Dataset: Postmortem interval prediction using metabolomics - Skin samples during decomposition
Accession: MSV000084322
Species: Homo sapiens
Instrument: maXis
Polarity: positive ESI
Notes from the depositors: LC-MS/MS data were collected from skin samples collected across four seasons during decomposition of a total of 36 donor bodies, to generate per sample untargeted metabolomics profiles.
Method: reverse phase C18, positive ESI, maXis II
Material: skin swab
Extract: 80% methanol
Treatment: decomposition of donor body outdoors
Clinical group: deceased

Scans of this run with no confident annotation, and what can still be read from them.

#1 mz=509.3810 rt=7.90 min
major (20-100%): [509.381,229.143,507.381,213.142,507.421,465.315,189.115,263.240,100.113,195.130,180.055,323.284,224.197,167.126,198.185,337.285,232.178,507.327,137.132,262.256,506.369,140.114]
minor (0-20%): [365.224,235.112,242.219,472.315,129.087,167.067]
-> Tentative composition C30H53O6+. A better scan would help confirm this. Much of the strong signal is not assigned to this ion.

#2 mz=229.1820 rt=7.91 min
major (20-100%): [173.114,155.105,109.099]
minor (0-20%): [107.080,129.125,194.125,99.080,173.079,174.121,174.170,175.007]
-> Composition C13H25O3+; not identified further. A better scan would help confirm this. Much of the strong signal is not assigned to this ion.

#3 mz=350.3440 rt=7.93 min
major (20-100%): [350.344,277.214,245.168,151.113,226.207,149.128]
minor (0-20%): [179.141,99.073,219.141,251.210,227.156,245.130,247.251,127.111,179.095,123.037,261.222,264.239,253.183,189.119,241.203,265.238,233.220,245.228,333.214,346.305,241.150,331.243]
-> Tentative composition C23H44NO+. A better scan would help confirm this.

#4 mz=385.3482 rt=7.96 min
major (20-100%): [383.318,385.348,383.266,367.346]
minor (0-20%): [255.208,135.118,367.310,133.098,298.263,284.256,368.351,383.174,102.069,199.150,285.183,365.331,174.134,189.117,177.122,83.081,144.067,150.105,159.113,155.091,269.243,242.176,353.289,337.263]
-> Tentative composition C27H45O+. A better scan would help confirm this. Much of the strong signal is not assigned to this ion.

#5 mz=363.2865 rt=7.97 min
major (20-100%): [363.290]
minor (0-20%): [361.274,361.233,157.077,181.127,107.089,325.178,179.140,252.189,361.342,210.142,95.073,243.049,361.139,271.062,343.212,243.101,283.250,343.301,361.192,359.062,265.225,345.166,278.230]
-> Tentative composition C21H40NaO3+. This ion alone may not settle the call.

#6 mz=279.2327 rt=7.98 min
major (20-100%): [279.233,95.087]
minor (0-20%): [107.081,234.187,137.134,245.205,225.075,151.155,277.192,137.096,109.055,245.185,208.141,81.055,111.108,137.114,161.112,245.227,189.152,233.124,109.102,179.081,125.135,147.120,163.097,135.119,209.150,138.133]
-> Tentative composition C18H31O2+. A better scan would help confirm this.

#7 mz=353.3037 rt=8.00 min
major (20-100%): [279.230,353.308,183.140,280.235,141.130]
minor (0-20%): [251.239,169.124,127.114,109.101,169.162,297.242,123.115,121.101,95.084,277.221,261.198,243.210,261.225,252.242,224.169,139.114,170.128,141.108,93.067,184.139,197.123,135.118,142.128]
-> Tentative composition C22H41O3+. A better scan would help confirm this. Confidence 0.76.
Annotated peaks: 95.084 C7H11+; 109.101 C8H13+; 121.101 C9H13+; 123.115 C9H15+; 169.124 C10H17O2+; 251.239 C17H31O+; 279.230 C18H31O2+ loss of C4H10O; 297.242 C18H33O3+ loss of C4H8; 353.308 precursor
Ranked candidates for C22H40O3 [M+H]+: tert-butyl 9-oxooctadec-10-enoate, CCCCCCCC=CC(=O)CCCCCCCC(=O)OC(C)(C)C, p=0.10; something else, p=0.90

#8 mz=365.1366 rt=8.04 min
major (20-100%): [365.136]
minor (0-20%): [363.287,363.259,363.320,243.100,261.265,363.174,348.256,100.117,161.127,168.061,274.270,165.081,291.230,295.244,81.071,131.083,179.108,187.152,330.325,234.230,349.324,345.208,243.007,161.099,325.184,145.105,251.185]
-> Composition C20H22NaO5+; not identified further. This ion alone may not settle the call.

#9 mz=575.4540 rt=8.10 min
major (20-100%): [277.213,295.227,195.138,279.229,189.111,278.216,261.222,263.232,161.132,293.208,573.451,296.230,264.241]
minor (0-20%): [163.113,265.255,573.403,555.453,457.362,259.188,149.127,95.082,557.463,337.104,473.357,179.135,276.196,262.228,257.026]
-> Precursor loses HF to 555.453. Fragments with one fitting formula: 149.127 C6H17N2O2+.

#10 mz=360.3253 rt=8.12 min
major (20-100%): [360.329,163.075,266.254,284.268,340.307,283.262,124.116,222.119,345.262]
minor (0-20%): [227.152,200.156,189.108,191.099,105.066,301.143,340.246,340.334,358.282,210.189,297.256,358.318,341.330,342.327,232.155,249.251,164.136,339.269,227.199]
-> Composition C24H42NO+; not identified further. A better scan would help confirm this. Much of the strong signal is not assigned to this ion.

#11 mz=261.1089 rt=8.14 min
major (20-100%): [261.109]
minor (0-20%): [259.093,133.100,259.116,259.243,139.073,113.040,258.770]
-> Composition C13H18NaO4+; not identified further. This ion alone may not settle the call.

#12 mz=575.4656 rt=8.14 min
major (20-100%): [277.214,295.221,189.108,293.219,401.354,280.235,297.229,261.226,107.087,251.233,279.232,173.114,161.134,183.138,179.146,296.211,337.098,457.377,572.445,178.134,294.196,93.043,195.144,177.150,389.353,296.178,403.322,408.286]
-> Tentative composition C36H63O5+. A better scan would help confirm this. Much of the strong signal is not assigned to this ion.

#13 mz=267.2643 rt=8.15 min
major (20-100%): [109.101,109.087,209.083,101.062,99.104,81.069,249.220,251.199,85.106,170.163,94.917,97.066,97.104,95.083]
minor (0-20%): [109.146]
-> Tentative composition C18H35O+. A better scan would help confirm this.

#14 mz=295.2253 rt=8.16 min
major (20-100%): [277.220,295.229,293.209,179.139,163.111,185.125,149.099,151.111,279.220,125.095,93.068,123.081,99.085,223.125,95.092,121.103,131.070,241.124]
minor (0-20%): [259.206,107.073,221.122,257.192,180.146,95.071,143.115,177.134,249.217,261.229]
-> Tentative composition C18H31O3+. Much of the strong signal is not assigned to this ion.

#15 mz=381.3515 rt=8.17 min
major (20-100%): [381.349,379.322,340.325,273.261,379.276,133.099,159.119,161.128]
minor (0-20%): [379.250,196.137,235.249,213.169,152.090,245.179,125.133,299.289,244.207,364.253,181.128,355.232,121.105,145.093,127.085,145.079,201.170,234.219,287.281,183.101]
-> Tentative composition C28H45+. A better scan would help confirm this. Much of the strong signal is not assigned to this ion.

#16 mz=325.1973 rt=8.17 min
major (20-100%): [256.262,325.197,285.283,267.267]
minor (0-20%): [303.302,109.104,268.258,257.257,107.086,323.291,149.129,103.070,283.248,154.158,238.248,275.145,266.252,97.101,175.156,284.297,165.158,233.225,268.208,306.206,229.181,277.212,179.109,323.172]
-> Fragments with one fitting formula: 154.158 C10H20N+, 107.086 C8H11+, 97.101 C7H13+.

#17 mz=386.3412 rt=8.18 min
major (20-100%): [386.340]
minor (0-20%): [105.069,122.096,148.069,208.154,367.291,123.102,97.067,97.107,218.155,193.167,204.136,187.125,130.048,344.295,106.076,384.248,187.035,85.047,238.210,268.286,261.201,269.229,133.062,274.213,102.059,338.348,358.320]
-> Likely formula C26H43NO ([M+H]+, ion C26H44NO+). Confidence 0.90.
Annotated peaks: 97.067 C6H9O+; 105.069 C8H9+; 122.096 C8H12N+; 218.155 C14H20NO+; 269.229 C20H29+; 344.295 C23H38NO+ loss of C3H6; 386.340 precursor

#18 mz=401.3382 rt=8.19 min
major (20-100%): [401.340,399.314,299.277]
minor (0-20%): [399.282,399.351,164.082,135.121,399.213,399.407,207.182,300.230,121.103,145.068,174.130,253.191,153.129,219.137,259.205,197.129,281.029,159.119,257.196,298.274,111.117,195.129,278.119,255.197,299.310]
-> Tentative composition C27H45O2+. A better scan would help confirm this.

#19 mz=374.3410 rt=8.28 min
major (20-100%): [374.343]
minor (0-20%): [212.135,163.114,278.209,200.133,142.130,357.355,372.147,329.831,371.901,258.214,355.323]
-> Tentative composition C25H44NO+. A better scan would help confirm this.
